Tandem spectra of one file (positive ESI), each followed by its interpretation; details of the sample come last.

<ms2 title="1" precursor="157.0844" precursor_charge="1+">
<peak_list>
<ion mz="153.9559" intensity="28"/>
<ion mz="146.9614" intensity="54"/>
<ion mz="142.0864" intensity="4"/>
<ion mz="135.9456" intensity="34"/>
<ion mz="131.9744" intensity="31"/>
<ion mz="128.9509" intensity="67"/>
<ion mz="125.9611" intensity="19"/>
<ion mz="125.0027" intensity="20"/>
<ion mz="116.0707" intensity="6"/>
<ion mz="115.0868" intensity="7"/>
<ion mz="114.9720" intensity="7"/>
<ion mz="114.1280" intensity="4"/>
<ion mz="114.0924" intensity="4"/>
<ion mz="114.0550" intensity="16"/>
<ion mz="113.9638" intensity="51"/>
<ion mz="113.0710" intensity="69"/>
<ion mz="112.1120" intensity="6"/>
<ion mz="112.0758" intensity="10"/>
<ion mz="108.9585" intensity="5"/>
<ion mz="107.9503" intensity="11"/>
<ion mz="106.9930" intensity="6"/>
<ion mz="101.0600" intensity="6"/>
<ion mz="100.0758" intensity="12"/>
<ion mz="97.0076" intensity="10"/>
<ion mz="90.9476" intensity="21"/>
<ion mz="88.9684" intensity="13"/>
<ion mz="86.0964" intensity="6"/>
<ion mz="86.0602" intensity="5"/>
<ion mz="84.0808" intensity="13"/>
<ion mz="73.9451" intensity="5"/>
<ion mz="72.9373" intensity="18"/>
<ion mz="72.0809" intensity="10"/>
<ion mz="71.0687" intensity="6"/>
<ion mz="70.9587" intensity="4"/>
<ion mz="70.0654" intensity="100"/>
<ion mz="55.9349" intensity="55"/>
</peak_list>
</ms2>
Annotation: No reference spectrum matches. No confident formula. By mass alone: 116.0707 C5H10NO2+, 115.0868 C5H11N2O+, 114.0550 C5H8NO2+, 113.0710 C5H9N2O+, 86.0602 C4H8NO+, 84.0808 C5H10N+. tR 42 s.

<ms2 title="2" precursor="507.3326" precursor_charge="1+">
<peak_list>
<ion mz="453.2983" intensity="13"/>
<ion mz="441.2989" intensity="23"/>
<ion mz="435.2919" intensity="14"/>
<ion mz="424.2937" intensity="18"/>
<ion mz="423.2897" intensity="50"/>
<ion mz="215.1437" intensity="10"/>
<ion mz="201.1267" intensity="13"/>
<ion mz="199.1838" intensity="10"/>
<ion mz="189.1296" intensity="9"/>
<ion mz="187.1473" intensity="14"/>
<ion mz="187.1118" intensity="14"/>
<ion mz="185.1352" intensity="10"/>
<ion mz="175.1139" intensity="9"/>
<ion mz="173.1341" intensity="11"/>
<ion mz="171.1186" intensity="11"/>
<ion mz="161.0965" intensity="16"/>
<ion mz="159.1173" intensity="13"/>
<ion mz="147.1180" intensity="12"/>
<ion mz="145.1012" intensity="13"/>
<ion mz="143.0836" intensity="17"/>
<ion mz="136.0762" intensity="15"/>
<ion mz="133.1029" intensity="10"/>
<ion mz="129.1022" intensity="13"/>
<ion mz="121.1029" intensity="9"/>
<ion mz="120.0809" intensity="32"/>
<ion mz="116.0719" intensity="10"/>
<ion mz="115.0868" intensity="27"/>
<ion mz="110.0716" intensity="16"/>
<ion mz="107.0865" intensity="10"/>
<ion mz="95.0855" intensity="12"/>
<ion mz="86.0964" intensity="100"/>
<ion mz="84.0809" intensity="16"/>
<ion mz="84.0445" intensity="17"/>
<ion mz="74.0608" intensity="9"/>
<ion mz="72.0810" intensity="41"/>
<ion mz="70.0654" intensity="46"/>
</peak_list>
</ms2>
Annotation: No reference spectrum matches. No confident formula. By mass alone: 159.1173 C12H15+, 147.1180 C11H15+, 145.1012 C11H13+, 136.0762 C8H10NO+, 120.0809 C8H10N+, 115.0868 C5H11N2O+, 107.0865 C8H11+, 95.0855 C7H11+, 86.0964 C5H12N+, 84.0809 C5H10N+, 84.0445 C4H6NO+, 74.0608 C3H8NO+, 72.0810 C4H10N+, 70.0654 C4H8N+. Often a marker: 120.0809 (phenylalanine immonium), 86.0964 (leucine or isoleucine immonium), 84.0809 (lysine or pipecolate immonium); isomers are possible. tR 158 s.

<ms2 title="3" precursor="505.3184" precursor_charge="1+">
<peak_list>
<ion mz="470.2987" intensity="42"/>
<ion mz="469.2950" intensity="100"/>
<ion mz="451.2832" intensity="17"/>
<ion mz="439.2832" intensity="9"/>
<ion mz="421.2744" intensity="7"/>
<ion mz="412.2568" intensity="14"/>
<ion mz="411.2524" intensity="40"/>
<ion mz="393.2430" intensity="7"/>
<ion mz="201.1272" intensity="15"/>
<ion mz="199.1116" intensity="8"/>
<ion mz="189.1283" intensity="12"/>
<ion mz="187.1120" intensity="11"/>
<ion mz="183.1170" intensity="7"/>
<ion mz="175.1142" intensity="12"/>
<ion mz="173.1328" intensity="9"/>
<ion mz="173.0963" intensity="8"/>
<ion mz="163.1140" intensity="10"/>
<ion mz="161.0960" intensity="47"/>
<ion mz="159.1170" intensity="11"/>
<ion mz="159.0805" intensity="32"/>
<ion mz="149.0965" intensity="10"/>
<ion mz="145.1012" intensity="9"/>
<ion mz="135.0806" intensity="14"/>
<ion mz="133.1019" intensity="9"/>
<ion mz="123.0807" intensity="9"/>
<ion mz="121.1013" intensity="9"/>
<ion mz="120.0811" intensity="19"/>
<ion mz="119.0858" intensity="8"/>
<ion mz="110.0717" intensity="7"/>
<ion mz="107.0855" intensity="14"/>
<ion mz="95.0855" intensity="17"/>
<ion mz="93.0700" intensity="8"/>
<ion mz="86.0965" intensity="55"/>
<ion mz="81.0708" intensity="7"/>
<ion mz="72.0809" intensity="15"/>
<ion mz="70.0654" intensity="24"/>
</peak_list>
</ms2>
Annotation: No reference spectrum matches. No confident formula. By mass alone: 173.1328 C13H17+, 159.1170 C12H15+, 145.1012 C11H13+, 133.1019 C10H13+, 121.1013 C9H13+, 120.0811 C8H10N+, 119.0858 C9H11+, 107.0855 C8H11+, 95.0855 C7H11+, 93.0700 C7H9+, 86.0965 C5H12N+, 81.0708 C6H9+, 72.0809 C4H10N+, 70.0654 C4H8N+. Often a marker: 120.0811 (phenylalanine immonium), 86.0965 (leucine or isoleucine immonium), 70.0654 (proline immonium); isomers are possible. tR 172 s.

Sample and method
Species: Mus musculus
Mass spectrometer: Q-Exactive
Preparation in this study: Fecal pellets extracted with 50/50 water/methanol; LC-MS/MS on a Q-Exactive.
Setting: In chamber
Material: feces
Extract: 50/50 water/methanol
Latitude and longitude as deposited: 32.84 N, 117.26 W
Medium: high-fat diet
Cage: 9
Treatment: intermittent hypoxia (IHH)
Time: collection 9
Genotype: LDLR knockout
Dose: 4 weeks
Dataset: Mouse Fecal Metabolites
